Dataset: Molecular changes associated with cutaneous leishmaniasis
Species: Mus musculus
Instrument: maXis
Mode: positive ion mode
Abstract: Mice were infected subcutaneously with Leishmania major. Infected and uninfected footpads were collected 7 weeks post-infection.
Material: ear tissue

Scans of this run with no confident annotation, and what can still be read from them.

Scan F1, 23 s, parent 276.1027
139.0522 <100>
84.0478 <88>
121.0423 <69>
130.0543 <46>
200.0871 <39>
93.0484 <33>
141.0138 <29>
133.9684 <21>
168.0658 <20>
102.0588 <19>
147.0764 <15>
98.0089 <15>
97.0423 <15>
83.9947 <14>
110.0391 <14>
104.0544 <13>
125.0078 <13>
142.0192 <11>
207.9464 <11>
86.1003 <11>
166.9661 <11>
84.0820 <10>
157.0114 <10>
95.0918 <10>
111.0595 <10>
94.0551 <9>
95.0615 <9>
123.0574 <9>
Fragments with one fitting formula: 95.0615 C5H7N2+, 84.0820 C5H10N+.

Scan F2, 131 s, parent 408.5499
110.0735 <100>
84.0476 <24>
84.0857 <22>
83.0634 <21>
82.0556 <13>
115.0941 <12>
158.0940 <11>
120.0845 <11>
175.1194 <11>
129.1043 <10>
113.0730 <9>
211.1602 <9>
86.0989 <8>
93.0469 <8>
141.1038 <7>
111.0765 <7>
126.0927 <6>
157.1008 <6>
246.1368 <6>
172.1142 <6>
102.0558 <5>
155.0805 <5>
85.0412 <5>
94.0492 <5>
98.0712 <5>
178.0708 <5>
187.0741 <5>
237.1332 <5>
Fragments with one fitting formula: 141.1038 C7H13N2O+, 126.0927 C7H12NO+, 102.0558 C4H8NO2+, 85.0412 C3H5N2O+.

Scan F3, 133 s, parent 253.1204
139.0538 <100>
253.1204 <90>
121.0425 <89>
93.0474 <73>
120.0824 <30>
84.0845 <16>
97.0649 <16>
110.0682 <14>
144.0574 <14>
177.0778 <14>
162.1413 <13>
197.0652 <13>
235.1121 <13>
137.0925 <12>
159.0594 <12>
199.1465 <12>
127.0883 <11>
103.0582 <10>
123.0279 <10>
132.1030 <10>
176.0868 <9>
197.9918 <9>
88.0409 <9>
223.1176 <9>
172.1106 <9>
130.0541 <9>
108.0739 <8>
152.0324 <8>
Formula candidates: C9H21N2O4S+ (68% of fragment height). The first would be C9H20N2O4S as [M+H]+. Assuming C9H21N2O4S+: main product ions: 235.1121 C9H19N2O3S+, 159.0594 C6H11N2OS+, 139.0538 C3H11N2O2S+, 137.0925 C4H13N2O3+, 132.1030 C6H14NO2+, 127.0883 C6H11N2O+, 123.0279 C7H7S+, 121.0425 C3H9N2OS+, 120.0824 C8H10N+, 103.0582 C5H11S+, 97.0649 C6H9O+, 93.0474 C2H9N2S+, 88.0409 C3H6NO2+.

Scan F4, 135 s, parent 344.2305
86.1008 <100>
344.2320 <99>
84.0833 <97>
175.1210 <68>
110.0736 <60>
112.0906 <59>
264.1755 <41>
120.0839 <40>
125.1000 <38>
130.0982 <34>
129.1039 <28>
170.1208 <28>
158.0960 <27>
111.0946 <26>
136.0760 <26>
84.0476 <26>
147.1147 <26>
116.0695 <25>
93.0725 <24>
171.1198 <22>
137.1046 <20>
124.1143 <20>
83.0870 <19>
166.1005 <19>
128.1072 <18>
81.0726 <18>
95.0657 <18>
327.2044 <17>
Mass differences fit NH3 to 327.2044. Fragments with one fitting formula: 129.1039 C6H13N2O+, 116.0695 C5H10NO2+, 83.0870 C6H11+.

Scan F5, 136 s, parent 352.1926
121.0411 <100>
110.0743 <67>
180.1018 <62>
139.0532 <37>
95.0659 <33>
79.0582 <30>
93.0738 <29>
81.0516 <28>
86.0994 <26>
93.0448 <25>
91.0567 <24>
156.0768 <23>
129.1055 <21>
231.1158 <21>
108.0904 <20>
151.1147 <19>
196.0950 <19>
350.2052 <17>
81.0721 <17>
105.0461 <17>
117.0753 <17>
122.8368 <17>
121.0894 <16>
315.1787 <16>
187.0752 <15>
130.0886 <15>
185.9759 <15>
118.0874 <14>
Fragments with one fitting formula: 118.0874 C5H12NO2+.

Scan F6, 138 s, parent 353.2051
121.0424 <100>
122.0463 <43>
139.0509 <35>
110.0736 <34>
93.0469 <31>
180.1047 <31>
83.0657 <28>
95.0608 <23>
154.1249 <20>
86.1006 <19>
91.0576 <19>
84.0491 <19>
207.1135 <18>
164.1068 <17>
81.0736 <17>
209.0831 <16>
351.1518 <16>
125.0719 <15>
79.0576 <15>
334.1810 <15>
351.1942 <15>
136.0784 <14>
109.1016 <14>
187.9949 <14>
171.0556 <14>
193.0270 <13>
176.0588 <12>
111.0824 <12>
Fragments with one fitting formula: 109.1016 C8H13+, 95.0608 C5H7N2+.

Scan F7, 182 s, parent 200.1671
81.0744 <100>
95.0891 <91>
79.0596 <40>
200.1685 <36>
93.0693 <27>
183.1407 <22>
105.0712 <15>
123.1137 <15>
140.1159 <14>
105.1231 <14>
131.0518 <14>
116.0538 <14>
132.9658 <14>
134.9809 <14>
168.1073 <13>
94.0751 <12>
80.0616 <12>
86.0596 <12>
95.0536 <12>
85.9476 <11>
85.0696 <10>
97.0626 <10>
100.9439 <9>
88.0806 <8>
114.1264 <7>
Mass differences fit NH3 to 183.1407.

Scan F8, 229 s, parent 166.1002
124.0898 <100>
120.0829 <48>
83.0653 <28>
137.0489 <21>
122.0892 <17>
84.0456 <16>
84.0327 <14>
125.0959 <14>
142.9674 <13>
Mass differences fit C2H2O to 124.0898. Fragments with one fitting formula: 84.0456 C4H6NO+. Often a marker: 84.0456 (glutamate or glutamine fragment); isomers are possible.

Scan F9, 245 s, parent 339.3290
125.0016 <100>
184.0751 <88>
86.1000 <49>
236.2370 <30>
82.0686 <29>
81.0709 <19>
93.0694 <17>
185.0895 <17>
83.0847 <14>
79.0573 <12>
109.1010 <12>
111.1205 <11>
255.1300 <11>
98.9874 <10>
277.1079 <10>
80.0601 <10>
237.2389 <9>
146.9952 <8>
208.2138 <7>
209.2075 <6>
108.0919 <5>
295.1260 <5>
Fragments with one fitting formula: 83.0847 C6H11+, 81.0709 C6H9+.

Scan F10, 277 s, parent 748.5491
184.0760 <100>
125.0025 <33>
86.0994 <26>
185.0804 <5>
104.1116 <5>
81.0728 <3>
Likely the lipid PC 32:1;O (C40H78NO9P, [M+H]+).
Annotated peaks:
184.0760 C12H10NO+

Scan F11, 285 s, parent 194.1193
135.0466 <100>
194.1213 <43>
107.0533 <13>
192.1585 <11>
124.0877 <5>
Tentative composition C11H16NO2+. A better scan would help confirm this. Much of the strong signal is not assigned to this ion.

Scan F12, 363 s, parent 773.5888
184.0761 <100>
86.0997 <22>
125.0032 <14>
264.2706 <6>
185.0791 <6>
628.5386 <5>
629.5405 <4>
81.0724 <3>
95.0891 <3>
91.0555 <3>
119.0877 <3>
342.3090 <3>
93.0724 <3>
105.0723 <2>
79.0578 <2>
Tentative composition C42H82N2O8P+. This ion alone may not settle the call.
Annotated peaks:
264.2706 C18H34N+
184.0761 C12H10NO+

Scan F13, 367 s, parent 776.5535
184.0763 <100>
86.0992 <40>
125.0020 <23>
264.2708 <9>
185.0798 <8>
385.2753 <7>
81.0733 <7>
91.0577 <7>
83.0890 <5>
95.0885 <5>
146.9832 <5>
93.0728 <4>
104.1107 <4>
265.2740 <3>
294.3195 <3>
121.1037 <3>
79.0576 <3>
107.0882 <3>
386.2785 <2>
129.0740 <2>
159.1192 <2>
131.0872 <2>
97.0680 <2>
Tentative composition C45H79NO7P+. A better scan would help confirm this.
Annotated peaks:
264.2708 C18H34N+
184.0763 C12H10NO+
146.9832 C4H4O4P+

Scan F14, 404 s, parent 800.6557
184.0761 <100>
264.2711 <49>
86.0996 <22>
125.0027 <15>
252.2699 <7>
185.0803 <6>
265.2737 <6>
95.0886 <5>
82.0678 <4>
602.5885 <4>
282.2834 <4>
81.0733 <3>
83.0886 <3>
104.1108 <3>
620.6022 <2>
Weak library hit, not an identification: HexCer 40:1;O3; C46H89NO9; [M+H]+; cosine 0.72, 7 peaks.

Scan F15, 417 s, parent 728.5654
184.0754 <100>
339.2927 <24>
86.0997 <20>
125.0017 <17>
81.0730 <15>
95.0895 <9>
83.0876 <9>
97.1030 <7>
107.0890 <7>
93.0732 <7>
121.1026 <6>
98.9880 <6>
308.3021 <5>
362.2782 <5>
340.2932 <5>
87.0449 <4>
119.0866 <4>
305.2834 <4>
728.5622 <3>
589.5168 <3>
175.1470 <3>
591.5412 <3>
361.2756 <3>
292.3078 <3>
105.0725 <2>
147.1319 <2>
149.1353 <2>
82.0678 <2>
Tentative composition C41H79NO7P+.
Annotated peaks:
728.5622 precursor
121.1026 C9H13+
87.0449 C4H7O2+

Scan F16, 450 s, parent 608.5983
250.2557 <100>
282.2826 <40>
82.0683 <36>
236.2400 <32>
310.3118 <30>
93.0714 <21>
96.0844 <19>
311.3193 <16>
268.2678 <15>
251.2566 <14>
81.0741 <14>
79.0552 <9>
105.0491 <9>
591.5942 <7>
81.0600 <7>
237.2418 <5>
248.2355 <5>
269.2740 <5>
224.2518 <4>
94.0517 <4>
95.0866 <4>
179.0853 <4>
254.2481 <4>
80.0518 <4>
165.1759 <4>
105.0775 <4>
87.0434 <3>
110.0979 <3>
Likely the lipid Cer 39:1;O2 (C39H77NO3, [M+H]+). Much of the strong signal is not assigned to this ion.

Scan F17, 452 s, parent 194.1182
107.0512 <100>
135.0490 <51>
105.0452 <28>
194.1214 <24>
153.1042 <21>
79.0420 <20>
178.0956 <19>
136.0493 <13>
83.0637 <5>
Tentative composition C11H16NO2+. A better scan would help confirm this. Much of the strong signal is not assigned to this ion.

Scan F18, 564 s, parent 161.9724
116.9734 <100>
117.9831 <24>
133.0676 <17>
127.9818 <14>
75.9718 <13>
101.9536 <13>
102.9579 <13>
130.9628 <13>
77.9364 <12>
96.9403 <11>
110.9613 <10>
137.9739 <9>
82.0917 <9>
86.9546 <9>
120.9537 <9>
Mass differences fit CO2 to 117.9831, C3H2O3 to 75.9718.

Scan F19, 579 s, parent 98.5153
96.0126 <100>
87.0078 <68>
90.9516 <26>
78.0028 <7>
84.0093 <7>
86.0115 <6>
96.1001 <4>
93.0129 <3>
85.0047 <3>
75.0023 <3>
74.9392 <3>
Unassigned.

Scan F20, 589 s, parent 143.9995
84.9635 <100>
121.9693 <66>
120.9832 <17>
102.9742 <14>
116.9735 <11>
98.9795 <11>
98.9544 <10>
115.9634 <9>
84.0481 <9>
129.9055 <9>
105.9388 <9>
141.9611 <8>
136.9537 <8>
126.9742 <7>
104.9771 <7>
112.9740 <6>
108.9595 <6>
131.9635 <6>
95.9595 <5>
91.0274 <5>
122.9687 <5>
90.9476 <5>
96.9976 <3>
Likely inorganic or metal-containing ion. A better scan would help confirm this.

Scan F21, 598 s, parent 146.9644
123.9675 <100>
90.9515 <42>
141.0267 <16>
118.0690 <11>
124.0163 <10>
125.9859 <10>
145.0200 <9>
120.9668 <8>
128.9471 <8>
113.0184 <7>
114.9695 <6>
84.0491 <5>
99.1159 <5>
Likely inorganic or metal-containing ion. A better scan would help confirm this.
